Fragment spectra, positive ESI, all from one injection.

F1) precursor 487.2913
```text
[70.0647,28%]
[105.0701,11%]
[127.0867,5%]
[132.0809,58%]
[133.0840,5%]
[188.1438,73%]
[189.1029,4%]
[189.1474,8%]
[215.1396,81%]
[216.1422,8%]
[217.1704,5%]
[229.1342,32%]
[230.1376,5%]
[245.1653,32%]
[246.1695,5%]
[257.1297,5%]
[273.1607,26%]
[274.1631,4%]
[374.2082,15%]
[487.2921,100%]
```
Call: C26H39N4O5+; most likely C26H38N4O5 as [M+H]+. No structure assigned. Retention time: 6.7 min.
Annotated peaks: 70.0647: C4H8N+ | 105.0701: C8H9+ | 127.0867: C6H11N2O+ | 132.0809: C9H10N+ | 188.1438: C13H18N+ | 189.1029: C11H13N2O+ | 215.1396: C10H19N2O3+ | 217.1704: C14H21N2+ | 229.1342: C14H17N2O+ | 245.1653: C15H21N2O+ | 257.1297: C15H17N2O2+ | 273.1607: C16H21N2O2+ | 374.2082: C20H28N3O4+ | 487.2921: C26H39N4O5+ precursor

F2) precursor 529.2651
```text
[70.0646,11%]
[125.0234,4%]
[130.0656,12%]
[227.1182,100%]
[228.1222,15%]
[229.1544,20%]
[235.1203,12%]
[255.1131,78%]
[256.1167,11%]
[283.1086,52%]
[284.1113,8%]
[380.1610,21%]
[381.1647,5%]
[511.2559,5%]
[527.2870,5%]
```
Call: Tentative composition C27H37N4O7+. This ion alone may not settle the call. Retention time: 7.2 min.
Annotated peaks: 70.0646: C4H8N+ | 125.0234: C6H5O3+ | 130.0656: C9H8N+ | 227.1182: C14H15N2O+ | 229.1544: C11H21N2O3+ | 255.1131: C15H15N2O2+ | 283.1086: C16H15N2O3+ | 380.1610: C21H22N3O4+ | 511.2559: C27H35N4O6+

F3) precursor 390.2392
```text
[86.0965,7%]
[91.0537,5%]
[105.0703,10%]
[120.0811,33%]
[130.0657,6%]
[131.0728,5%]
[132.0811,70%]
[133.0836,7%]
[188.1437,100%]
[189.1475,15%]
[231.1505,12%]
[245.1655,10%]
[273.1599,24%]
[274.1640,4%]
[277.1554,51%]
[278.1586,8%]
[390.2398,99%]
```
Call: Tentative composition C21H32N3O4+. Retention time: 6.6 min.
Annotated peaks: 86.0965: C5H12N+ | 91.0537: C7H7+ | 105.0703: C8H9+ | 120.0811: C8H10N+ | 130.0657: C9H8N+ | 132.0811: C9H10N+ | 188.1437: C13H18N+ | 231.1505: C14H19N2O+ | 245.1655: C15H21N2O+ | 273.1599: C16H21N2O2+ | 277.1554: C15H21N2O3+ | 390.2398: C21H32N3O4+ precursor

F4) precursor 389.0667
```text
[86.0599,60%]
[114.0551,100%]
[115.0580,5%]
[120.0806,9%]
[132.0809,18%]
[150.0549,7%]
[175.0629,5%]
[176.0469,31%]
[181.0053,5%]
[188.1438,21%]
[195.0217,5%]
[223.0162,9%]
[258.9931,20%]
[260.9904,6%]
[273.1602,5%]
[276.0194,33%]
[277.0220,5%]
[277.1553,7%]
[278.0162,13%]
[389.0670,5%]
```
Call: C16H19Cl2N2O5+; most likely C16H18Cl2N2O5 as [M+H]+. No structure assigned. Retention time: 7.1 min.
Annotated peaks: 86.0599: C4H8NO+ | 114.0551: C5H8NO2+ | 120.0806: C8H10N+ | 132.0809: C9H10N+ | 150.0549: C8H8NO2+ | 175.0629: C7H12ClN2O+ | 176.0469: C7H11ClNO2+ | 181.0053: C9H6ClO2+ | 188.1438: C13H18N+ | 223.0162: C11H8ClO3+ | 258.9931: C11H9Cl2O3+ | 276.0194: C11H12Cl2NO3+ | 389.0670: C16H19Cl2N2O5+ precursor

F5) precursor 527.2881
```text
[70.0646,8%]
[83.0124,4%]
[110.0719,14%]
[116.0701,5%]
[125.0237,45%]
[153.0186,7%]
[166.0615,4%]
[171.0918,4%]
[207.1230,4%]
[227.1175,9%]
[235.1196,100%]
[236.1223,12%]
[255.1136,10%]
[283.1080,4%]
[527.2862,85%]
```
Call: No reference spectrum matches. No confident formula. Small ions: 116.0701 C5H10NO2+, 70.0646 C4H8N+. Retention time: 6.8 min.

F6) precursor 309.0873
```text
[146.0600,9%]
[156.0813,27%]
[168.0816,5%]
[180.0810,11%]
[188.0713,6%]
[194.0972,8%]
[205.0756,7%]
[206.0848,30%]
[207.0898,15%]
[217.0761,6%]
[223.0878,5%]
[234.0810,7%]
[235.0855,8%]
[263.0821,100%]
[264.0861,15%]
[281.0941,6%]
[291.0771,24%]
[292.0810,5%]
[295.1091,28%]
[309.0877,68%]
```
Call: [M+H]+ of C17H12N2O4; best candidate, uncertain: Flazin, O=C(O)c1cc2c([nH]c3ccccc32)c(-c2ccc(CO)o2)n1. Class: Harmala alkaloids. Retention time: 6.6 min.
Possible structures for C17H12N2O4 [M+H]+ (probability): Flazin, O=C(O)c1cc2c([nH]c3ccccc32)c(-c2ccc(CO)o2)n1 0.61 | Chaetominedione, O=c1[nH]c(=O)c(-c2ccc(CO)o2)c2[nH]c3ccccc3cc1-2 0.10 | O=C1c2ncccc2-c2[nH]c(=O)c3cc(CO)c(CO)cc3c21 0.03 | other 0.26
Annotated peaks: 146.0600: C9H8NO+ | 156.0813: C11H10N+ | 168.0816: C12H10N+ | 180.0810: C13H10N+ | 188.0713: C11H10NO2+ | 194.0972: C14H12N+ | 205.0756: C14H9N2+ | 206.0848: C14H10N2+• | 217.0761: C15H9N2+ | 223.0878: C14H11N2O+ | 235.0855: C15H11N2O+ | 263.0821: C16H11N2O2+ | 281.0941: C16H13N2O3+ | 291.0771: C17H11N2O3+ | 309.0877: C17H13N2O4+ precursor

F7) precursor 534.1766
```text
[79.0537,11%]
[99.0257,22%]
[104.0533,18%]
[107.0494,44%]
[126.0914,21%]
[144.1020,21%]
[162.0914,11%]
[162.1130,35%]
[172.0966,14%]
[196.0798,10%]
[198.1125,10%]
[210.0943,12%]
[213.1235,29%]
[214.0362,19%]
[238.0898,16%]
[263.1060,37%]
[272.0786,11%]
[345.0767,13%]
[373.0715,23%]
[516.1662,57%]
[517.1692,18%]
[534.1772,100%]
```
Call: Tentatively Burkholdac A, CSCCC1NC(=O)CC2C=CCCSSCC(NC1=O)C(=O)NC(C(C)C)C(O)CC(=O)O2 or a related isomer (C22H35N3O6S3, [M+H]+). Class: Peptidomimetics. Retention time: 7.5 min.
Possible structures for C22H35N3O6S3 [M+H]+ (probability): Burkholdac A, CSCCC1NC(=O)CC2C=CCCSSCC(NC1=O)C(=O)NC(C(C)C)C(O)CC(=O)O2 0.24 | other 0.76
Annotated peaks: 79.0537: C6H7+ | 99.0257: C5H7S+ | 104.0533: C4H10NS+ | 107.0494: C7H7O+ | 126.0914: C7H12NO+ | 144.1020: C7H14NO2+ | 162.0914: C10H12NO+ | 162.1130: C7H16NO3+ | 172.0966: C8H14NO3+ | 196.0798: C10H14NOS+ | 198.1125: C10H16NO3+ | 210.0943: C11H16NOS+ | 213.1235: C10H17N2O3+ | 238.0898: C12H16NO2S+ | 272.0786: C12H18NO2S2+ | 345.0767: C14H21N2O2S3+ | 373.0715: C15H21N2O3S3+ | 516.1662: C22H34N3O5S3+ | 534.1772: C22H36N3O6S3+ precursor

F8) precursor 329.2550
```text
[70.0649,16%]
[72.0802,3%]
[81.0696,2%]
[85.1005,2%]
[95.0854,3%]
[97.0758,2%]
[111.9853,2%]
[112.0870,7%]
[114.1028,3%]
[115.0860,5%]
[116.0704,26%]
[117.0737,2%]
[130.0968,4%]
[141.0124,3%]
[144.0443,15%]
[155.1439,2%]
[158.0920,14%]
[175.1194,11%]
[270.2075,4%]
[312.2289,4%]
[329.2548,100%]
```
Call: Tentatively C10:0 N-Acyl Arginine, CCCCCCCCCC(=O)NC(CCCNC(=N)N)C(=O)O or a related isomer (C16H32N4O3, [M+H]+). This structure is predicted, not taken from a compound database. Class: Carboxylic acids and derivatives. Retention time: 7.3 min.
Possible structures for C16H32N4O3 [M+H]+ (probability): C10:0 N-Acyl Arginine, CCCCCCCCCC(=O)NC(CCCNC(=N)N)C(=O)O (in silico) 0.50 | other 0.50
Annotated peaks: 70.0649: C4H8N+ | 72.0802: C4H10N+ | 81.0696: C6H9+ | 85.1005: C6H13+ | 95.0854: C7H11+ | 97.0758: C5H9N2+ | 112.0870: C5H10N3+ | 114.1028: C5H12N3+ | 115.0860: C5H11N2O+ | 116.0704: C5H10NO2+ | 130.0968: C5H12N3O+ | 144.0443: C9H6NO+ | 155.1439: C10H19O+ | 158.0920: C6H12N3O2+ | 175.1194: C6H15N4O2+ | 270.2075: C15H28NO3+ | 312.2289: C16H30N3O3+ | 329.2548: C16H33N4O3+ precursor

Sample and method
Sample origin: Burkholderia thailandensis
Acquired on: impact II
Study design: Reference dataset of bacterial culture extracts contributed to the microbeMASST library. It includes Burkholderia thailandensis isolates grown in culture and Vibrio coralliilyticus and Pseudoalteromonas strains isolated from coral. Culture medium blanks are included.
Material: bacterial culture extract
Accession: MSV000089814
